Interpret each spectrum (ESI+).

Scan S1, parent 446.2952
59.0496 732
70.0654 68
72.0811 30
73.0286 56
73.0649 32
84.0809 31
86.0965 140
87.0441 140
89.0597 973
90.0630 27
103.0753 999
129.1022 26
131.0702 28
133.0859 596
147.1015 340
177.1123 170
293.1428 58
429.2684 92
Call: Likely nonaethylene glycol monomethyl ether, COCCOCCOCCOCCOCCOCCOCCOCCOCCO (C19H40O10, [M+NH4]+). Likely class: Organooxygen compounds. Eluted at 2.9 min.
Assigned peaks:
  429.2684 C19H41O10+ (loss of NH3)
  177.1123 C8H17O4+
  147.1015 C7H15O3+ (piece *CCOCCOCCOC)
  103.0753 C5H11O2+ (piece *CCOCCOC)
  89.0597 C4H9O2+
  87.0441 C4H7O2+
  73.0286 C3H5O2+
  59.0496 C3H7O+
Structure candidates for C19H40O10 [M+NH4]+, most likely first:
  nonaethylene glycol monomethyl ether, COCCOCCOCCOCCOCCOCCOCCOCCOCCO (0.74)
  other (0.26)

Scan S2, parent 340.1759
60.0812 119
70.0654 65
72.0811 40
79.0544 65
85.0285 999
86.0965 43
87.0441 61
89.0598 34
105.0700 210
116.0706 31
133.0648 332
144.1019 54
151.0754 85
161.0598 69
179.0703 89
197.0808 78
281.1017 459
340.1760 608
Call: Tentatively the lipid CAR 10:4;O2 (C17H25NO6, [M+H]+). Eluted at 2.7 min.
Assigned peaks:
  340.1760 precursor
  281.1017 C14H17O6+ (loss of C3H9N)
  197.0808 C10H13O4+
  179.0703 C10H11O3+
  161.0598 C10H9O2+
  151.0754 C9H11O2+
  144.1019 C7H14NO2+
  133.0648 C9H9O+
  105.0700 C8H9+
  87.0441 C4H7O2+
  86.0965 C5H12N+
  85.0285 C4H5O2+
  79.0544 C6H7+
  72.0811 C4H10N+
  70.0654 C4H8N+
  60.0812 C3H10N+

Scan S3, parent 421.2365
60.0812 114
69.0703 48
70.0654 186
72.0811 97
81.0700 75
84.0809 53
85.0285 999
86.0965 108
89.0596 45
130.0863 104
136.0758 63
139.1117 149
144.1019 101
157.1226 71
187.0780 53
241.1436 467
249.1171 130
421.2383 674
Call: Low-mass fragments fit 157.1226 C9H17O2+, 144.1019 C7H14NO2+, 139.1117 C9H15O+, 136.0758 C8H10NO+, 130.0863 C6H12NO2+, 86.0965 C5H12N+, 85.0285 C4H5O2+, 84.0809 C5H10N+, 81.0700 C6H9+, 72.0811 C4H10N+, 70.0654 C4H8N+, 60.0812 C3H10N+. Often a marker: 85.0285 (the acylcarnitine marker), 70.0654 (proline immonium); isomers are possible. Candidate ion formulas, none certain: C19H37N2O6S+, score 0.19. Eluted at 2.7 min.

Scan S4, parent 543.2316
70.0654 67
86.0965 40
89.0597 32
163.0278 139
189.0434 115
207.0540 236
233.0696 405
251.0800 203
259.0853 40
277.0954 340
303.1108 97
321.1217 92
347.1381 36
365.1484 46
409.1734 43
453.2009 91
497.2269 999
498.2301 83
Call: Ion formula probably C26H36N2NaO9+. Another ion of the same compound would help confirm this. Eluted at 2.7 min.
Assigned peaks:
  497.2269 C25H34N2NaO7+ (loss of CH2O2)
  409.1734 C21H26N2NaO5+
  365.1484 C19H22N2NaO4+
  321.1217 C17H18N2NaO3+
  303.1108 C17H16N2NaO2+
  277.0954 C15H14N2NaO2+
  259.0853 C15H12N2NaO+
  251.0800 C13H12N2NaO2+
  86.0965 C5H12N+
  70.0654 C4H8N+

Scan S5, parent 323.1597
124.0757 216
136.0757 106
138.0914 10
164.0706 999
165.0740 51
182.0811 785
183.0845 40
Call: Ion formula probably C16H23N2O5+. Eluted at 2.8 min.
Assigned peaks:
  182.0811 C9H12NO3+
  164.0706 C9H10NO2+
  136.0757 C8H10NO+
  124.0757 C7H10NO+

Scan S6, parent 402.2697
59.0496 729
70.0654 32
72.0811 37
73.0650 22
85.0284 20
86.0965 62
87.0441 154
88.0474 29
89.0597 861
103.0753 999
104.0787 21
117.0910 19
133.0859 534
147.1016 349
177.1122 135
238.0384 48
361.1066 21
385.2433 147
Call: Tentatively COCCOCCOCCOCCOCCOCCOCCOCCO (C17H36O9, [M+NH4]+). Likely class: Organooxygen compounds. Eluted at 2.8 min.
Assigned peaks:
  385.2433 C17H37O9+ (loss of NH3)
  177.1122 C8H17O4+
  147.1016 C7H15O3+
  103.0753 C5H11O2+
  89.0597 C4H9O2+
  87.0441 C4H7O2+
  59.0496 C3H7O+
Structure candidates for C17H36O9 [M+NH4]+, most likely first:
  COCCOCCOCCOCCOCCOCCOCCOCCO (0.70)
  other (0.30)

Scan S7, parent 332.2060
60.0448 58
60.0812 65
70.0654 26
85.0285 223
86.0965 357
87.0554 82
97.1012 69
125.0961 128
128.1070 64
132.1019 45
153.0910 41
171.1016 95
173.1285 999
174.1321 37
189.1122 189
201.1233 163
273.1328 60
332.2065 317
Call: Ion formula probably C16H30NO6+. Eluted at 2.7 min.

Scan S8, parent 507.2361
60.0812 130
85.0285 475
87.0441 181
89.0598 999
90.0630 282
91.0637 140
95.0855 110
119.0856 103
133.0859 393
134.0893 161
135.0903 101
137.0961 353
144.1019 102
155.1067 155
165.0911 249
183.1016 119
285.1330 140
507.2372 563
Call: Low-mass fragments fit 155.1067 C9H15O2+, 144.1019 C7H14NO2+, 137.0961 C9H13O+, 119.0856 C9H11+, 95.0855 C7H11+, 89.0598 C4H9O2+, 87.0441 C4H7O2+, 85.0285 C4H5O2+, 60.0812 C3H10N+. Often a marker: 89.0598 (polyethylene glycol unit), 85.0285 (the acylcarnitine marker); isomers are possible. Eluted at 2.8 min.

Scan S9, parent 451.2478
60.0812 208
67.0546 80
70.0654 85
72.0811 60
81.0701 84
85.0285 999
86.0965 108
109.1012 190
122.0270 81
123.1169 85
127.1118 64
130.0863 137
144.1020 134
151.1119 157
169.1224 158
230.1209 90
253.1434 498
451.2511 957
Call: Low-mass fragments fit 169.1224 C10H17O2+, 151.1119 C10H15O+, 144.1020 C7H14NO2+, 130.0863 C6H12NO2+, 127.1118 C8H15O+, 123.1169 C9H15+, 109.1012 C8H13+, 86.0965 C5H12N+, 85.0285 C4H5O2+, 81.0701 C6H9+, 72.0811 C4H10N+, 70.0654 C4H8N+, 67.0546 C5H7+, 60.0812 C3H10N+. Often a marker: 85.0285 (the acylcarnitine marker); isomers are possible. Eluted at 2.7 min.

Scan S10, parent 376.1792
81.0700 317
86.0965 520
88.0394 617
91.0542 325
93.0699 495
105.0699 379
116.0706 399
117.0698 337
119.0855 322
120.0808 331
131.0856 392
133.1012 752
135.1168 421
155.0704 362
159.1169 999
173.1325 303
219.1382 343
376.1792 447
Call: Ion formula probably C17H30NO6S+. Eluted at 2.8 min.
Assigned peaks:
  376.1792 precursor
  219.1382 C14H19O2+
  173.1325 C13H17+
  159.1169 C12H15+
  155.0704 C8H11O3+
  135.1168 C10H15+
  131.0856 C10H11+
  120.0808 C8H10N+
  119.0855 C9H11+
  117.0698 C9H9+
  116.0706 C5H10NO2+
  105.0699 C8H9+
  93.0699 C7H9+
  91.0542 C7H7+
  88.0394 C3H6NO2+
  86.0965 C5H12N+
  81.0700 C6H9+

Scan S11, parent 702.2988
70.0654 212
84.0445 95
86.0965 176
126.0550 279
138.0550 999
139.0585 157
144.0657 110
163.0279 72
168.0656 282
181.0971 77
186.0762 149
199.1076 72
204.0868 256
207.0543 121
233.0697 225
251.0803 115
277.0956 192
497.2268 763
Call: Low-mass fragments fit 168.0656 C8H10NO3+, 144.0657 C6H10NO3+, 138.0550 C7H8NO2+, 126.0550 C6H8NO2+, 86.0965 C5H12N+, 84.0445 C4H6NO+, 70.0654 C4H8N+. Often a marker: 86.0965 (leucine or isoleucine immonium), 70.0654 (proline immonium); isomers are possible. Eluted at 2.8 min.

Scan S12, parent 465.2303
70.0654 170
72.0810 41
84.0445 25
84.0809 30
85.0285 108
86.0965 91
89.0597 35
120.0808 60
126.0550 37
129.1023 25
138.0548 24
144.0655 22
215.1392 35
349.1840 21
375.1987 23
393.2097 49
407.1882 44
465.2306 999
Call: Low-mass fragments fit 144.0655 C6H10NO3+, 138.0548 C7H8NO2+, 129.1023 C6H13N2O+, 126.0550 C6H8NO2+, 120.0808 C8H10N+, 89.0597 C4H9O2+, 86.0965 C5H12N+, 85.0285 C4H5O2+, 84.0809 C5H10N+, 84.0445 C4H6NO+, 72.0810 C4H10N+, 70.0654 C4H8N+. Often a marker: 120.0808 (phenylalanine immonium), 89.0597 (polyethylene glycol unit), 86.0965 (leucine or isoleucine immonium); isomers are possible. Candidate ion formulas, none certain: C17H33N6O9+, score 0.09. Eluted at 2.8 min.

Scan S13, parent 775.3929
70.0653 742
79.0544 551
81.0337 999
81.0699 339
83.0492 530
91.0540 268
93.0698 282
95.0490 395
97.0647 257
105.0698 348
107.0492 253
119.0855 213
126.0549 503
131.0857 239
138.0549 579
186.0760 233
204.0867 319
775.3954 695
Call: Low-mass fragments fit 138.0549 C7H8NO2+, 131.0857 C10H11+, 126.0549 C6H8NO2+, 119.0855 C9H11+, 107.0492 C7H7O+, 105.0698 C8H9+, 97.0647 C6H9O+, 95.0490 C6H7O+, 93.0698 C7H9+, 91.0540 C7H7+, 83.0492 C5H7O+, 81.0699 C6H9+, 81.0337 C5H5O+, 79.0544 C6H7+, 70.0653 C4H8N+. Often a marker: 91.0540 (benzyl or tropylium), 70.0653 (proline immonium); isomers are possible. Eluted at 2.9 min.

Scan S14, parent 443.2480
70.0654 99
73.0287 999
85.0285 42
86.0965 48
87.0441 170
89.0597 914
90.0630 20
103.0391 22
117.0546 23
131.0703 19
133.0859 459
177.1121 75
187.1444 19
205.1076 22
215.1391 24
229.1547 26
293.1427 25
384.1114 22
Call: Ion C19H39O11+, likely [M+H]+ of C19H38O11; structure open. Eluted at 2.9 min.
Assigned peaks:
  177.1121 C8H17O4+
  89.0597 C4H9O2+
  87.0441 C4H7O2+
  85.0285 C4H5O2+
  73.0287 C3H5O2+
Structure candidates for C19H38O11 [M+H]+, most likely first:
  O=COCCOCCOCCOCCOCCOCCOCCOCCOCCO (in silico) (0.17)
  O=C(O)CCOCCOCCOCCOCCOCCOCCOCCOCCO (0.05)
  other (0.78)

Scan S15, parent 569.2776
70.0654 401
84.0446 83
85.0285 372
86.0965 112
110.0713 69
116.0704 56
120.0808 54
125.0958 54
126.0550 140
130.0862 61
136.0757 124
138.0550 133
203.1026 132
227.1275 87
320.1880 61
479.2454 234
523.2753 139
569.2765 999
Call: Low-mass fragments fit 138.0550 C7H8NO2+, 136.0757 C8H10NO+, 130.0862 C6H12NO2+, 126.0550 C6H8NO2+, 120.0808 C8H10N+, 116.0704 C5H10NO2+, 110.0713 C5H8N3+, 86.0965 C5H12N+, 85.0285 C4H5O2+, 84.0446 C4H6NO+, 70.0654 C4H8N+. Often a marker: 136.0757 (tyrosine immonium), 110.0713 (histidine immonium), 86.0965 (leucine or isoleucine immonium); isomers are possible. Candidate ion formulas, none certain: C21H41N6O12+, score 0.34. Eluted at 2.7 min.

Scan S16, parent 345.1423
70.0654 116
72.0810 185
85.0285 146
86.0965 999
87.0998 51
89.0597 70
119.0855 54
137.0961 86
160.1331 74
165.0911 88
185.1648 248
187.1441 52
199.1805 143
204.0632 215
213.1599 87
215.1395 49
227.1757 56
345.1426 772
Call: Low-mass fragments fit 160.1331 C8H18NO2+, 137.0961 C9H13O+, 119.0855 C9H11+, 89.0597 C4H9O2+, 86.0965 C5H12N+, 85.0285 C4H5O2+, 72.0810 C4H10N+, 70.0654 C4H8N+. Often a marker: 86.0965 (leucine or isoleucine immonium); isomers are possible. Eluted at 2.8 min.

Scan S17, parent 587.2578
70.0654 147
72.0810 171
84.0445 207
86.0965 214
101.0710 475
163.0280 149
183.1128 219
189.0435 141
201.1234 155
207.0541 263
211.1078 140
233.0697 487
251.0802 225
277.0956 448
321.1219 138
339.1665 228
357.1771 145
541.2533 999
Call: Losses from the precursor: CH2O2 to 541.2533. Low-mass fragments fit 101.0710 C4H9N2O+, 86.0965 C5H12N+, 84.0445 C4H6NO+, 72.0810 C4H10N+, 70.0654 C4H8N+. Often a marker: 86.0965 (leucine or isoleucine immonium), 84.0445 (glutamate or glutamine fragment); isomers are possible. Eluted at 2.9 min.

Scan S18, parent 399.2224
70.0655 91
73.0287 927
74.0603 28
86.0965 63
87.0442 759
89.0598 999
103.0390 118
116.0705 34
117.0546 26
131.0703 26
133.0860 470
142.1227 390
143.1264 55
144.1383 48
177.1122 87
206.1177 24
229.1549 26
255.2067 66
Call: Ion C17H35O10+, likely [M+H]+ of C17H34O10; structure open. Likely class: Carboxylic acids and derivatives. Eluted at 2.8 min.
Assigned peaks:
  177.1122 C8H17O4+
  103.0390 C4H7O3+
  89.0598 C4H9O2+
  87.0442 C4H7O2+
  73.0287 C3H5O2+
Structure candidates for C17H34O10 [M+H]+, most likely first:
  O=C(O)CCOCCOCCOCCOCCOCCOCCOCCO (0.17)
  COC(=O)COCCOCCOCCOCCOCCOCCOCCO (0.13)
  O=COCCOCCOCCOCCOCCOCCOCCOCCO (in silico) (0.12)
  other (0.58)

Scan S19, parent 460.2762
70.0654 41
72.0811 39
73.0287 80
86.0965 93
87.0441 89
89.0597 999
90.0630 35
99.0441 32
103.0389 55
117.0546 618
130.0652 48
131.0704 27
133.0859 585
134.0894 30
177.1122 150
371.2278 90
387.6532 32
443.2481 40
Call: Likely COC(=O)COCCOCCOCCOCCOCCOCCOCCOCCO (C19H38O11, [M+NH4]+). Likely class: Carboxylic acids and derivatives. Eluted at 2.8 min.
Assigned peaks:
  371.2278 C16H35O9+ (loss of C3H7NO2)
  177.1122 C8H17O4+ (piece *CCOCCOCCOCCO)
  117.0546 C5H9O3+
  103.0389 C4H7O3+
  89.0597 C4H9O2+ (piece *CCOCCO)
  87.0441 C4H7O2+
  73.0287 C3H5O2+
Structure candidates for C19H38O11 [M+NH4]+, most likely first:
  COC(=O)COCCOCCOCCOCCOCCOCCOCCOCCO (0.71)
  O=C(O)CCOCCOCCOCCOCCOCCOCCOCCOCCO (0.05)
  other (0.24)

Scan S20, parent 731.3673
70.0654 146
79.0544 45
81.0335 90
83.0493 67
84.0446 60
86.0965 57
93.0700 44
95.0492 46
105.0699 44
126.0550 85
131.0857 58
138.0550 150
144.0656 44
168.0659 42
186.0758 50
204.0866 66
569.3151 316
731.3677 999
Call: Losses from the precursor: C6H10O5 to 569.3151. Low-mass fragments fit 168.0659 C8H10NO3+, 144.0656 C6H10NO3+, 138.0550 C7H8NO2+, 131.0857 C10H11+, 126.0550 C6H8NO2+, 105.0699 C8H9+, 95.0492 C6H7O+, 93.0700 C7H9+, 86.0965 C5H12N+, 84.0446 C4H6NO+, 83.0493 C5H7O+, 81.0335 C5H5O+, 79.0544 C6H7+, 70.0654 C4H8N+. Often a marker: 86.0965 (leucine or isoleucine immonium), 84.0446 (glutamate or glutamine fragment), 70.0654 (proline immonium); isomers are possible. Eluted at 2.8 min.

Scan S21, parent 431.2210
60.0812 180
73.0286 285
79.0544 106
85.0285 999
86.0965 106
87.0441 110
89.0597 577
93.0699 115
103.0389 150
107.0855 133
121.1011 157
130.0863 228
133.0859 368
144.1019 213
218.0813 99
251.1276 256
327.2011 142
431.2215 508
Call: Candidate ion formulas, none certain: C20H35N2O6S+, score 0.62. The first would be C20H34N2O6S as [M+H]+. If C20H35N2O6S+: main product ions: 251.1276 C14H19O4+, 218.0813 C12H12NO3+, 144.1019 C7H14NO2+, 130.0863 C6H12NO2+, 121.1011 C9H13+, 107.0855 C8H11+, 103.0389 C4H7O3+, 93.0699 C7H9+, 89.0597 C4H9O2+, 87.0441 C4H7O2+, 86.0965 C5H12N+, 85.0285 C4H5O2+, 79.0544 C6H7+, 73.0286 C3H5O2+, 60.0812 C3H10N+. Eluted at 2.8 min.

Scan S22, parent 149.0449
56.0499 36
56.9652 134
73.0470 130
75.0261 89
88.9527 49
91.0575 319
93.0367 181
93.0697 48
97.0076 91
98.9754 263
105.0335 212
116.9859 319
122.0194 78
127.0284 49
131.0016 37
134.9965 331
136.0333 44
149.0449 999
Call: Low-mass fragments fit 56.0499 C3H6N+. Eluted at 2.8 min.

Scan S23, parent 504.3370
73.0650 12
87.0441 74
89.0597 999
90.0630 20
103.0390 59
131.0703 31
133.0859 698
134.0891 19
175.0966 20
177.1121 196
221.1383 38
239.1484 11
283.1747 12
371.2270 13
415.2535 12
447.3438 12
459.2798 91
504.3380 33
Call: Tentatively CCOCCOCCOCCOCCOCCOCCOCCOCCOCCOCCO (C22H46O11, [M+NH4]+). Likely class: Organooxygen compounds. Eluted at 2.7 min.
Assigned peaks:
  504.3380 precursor
  459.2798 C20H43O11+ (loss of C2H7N)
  177.1121 C8H17O4+
  103.0390 C4H7O3+
  89.0597 C4H9O2+
  87.0441 C4H7O2+
Structure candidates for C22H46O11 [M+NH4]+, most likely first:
  CCOCCOCCOCCOCCOCCOCCOCCOCCOCCOCCO (0.64)
  OCCOCCOCCOCCOCCCCOCCOCCOCCOCCOCCO (0.03)
  other (0.33)

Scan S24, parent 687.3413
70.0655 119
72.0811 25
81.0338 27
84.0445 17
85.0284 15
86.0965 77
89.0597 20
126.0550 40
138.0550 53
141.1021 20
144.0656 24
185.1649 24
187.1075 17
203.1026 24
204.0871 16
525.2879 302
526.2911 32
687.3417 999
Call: Losses from the precursor: C6H10O5 to 525.2879. Low-mass fragments fit 144.0656 C6H10NO3+, 141.1021 C7H13N2O+, 138.0550 C7H8NO2+, 126.0550 C6H8NO2+, 89.0597 C4H9O2+, 86.0965 C5H12N+, 84.0445 C4H6NO+, 81.0338 C5H5O+, 72.0811 C4H10N+, 70.0655 C4H8N+. Often a marker: 86.0965 (leucine or isoleucine immonium), 70.0655 (proline immonium); isomers are possible. Eluted at 2.7 min.

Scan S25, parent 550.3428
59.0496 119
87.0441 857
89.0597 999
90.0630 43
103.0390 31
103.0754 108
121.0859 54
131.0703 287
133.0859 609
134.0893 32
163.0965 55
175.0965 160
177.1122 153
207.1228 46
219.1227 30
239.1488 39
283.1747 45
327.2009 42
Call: Ion C23H52NO13+, likely [M+NH4]+ of C23H48O13; structure open. Eluted at 2.9 min.
Assigned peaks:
  327.2009 C14H31O8+
  283.1747 C12H27O7+
  207.1228 C9H19O5+
  177.1122 C8H17O4+
  175.0965 C8H15O4+
  163.0965 C7H15O4+
  131.0703 C6H11O3+
  121.0859 C5H13O3+
  103.0754 C5H11O2+
  89.0597 C4H9O2+
  87.0441 C4H7O2+
  59.0496 C3H7O+

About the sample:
Organism or sample type: Homo sapiens
Mass spectrometer: Q Exactive
Study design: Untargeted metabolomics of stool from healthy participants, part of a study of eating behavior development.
Clinical group: healthy
Material: stool
Extract: ethanol-water (9:1)
Method: C18 RP-UHPLC, Q Exactive, positive mode
Dataset: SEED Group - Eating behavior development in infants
